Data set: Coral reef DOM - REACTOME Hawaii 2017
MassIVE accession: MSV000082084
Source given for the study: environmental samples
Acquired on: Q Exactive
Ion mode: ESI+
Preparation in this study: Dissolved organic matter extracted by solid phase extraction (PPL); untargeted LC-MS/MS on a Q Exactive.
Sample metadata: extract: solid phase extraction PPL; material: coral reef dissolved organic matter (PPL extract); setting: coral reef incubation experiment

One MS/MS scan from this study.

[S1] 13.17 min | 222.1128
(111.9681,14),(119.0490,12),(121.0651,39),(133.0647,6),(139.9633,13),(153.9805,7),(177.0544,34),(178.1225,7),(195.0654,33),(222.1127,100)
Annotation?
Small ions: 121.0651 C8H9O+.
